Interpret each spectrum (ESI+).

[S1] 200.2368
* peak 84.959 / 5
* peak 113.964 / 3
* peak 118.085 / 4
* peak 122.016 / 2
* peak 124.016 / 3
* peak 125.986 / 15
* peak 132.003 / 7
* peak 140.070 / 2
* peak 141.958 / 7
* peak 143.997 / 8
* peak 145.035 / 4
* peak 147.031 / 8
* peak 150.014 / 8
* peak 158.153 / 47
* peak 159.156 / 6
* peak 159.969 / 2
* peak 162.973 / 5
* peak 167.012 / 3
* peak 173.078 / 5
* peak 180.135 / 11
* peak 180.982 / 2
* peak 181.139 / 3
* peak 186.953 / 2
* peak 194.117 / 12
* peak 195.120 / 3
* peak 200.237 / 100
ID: Best ion formula, uncertain: C13H30N+. A better scan would help confirm this. Retention time: 4.7 min.

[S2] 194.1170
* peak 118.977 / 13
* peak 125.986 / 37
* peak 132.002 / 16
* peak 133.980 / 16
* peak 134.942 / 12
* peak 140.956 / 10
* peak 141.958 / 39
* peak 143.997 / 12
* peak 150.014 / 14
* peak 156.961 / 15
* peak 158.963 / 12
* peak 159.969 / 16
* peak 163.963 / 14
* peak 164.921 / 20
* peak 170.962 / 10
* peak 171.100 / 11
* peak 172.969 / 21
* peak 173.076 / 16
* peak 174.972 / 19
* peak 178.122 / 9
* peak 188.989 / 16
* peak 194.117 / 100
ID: Best ion formula, uncertain: C11H16NO2+. A better scan would help confirm this. Much of the strong signal is not assigned to this ion. Retention time: 0.2 min.

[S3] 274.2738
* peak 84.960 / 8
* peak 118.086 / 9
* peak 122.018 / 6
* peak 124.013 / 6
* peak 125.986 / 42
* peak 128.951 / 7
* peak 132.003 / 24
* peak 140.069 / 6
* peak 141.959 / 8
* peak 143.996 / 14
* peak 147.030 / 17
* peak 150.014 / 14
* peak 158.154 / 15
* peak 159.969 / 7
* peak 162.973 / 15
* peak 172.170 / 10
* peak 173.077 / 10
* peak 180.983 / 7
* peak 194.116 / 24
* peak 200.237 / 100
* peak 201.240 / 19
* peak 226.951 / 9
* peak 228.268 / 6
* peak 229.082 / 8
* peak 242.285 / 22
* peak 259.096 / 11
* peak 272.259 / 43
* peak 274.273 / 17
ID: Best ion formula, uncertain: C16H36NO2+. Retention time: 5.2 min.

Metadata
Instrument: maXis
Method: C18 RP-UHPLC, Bruker maXis Impact
Run type: blank
Data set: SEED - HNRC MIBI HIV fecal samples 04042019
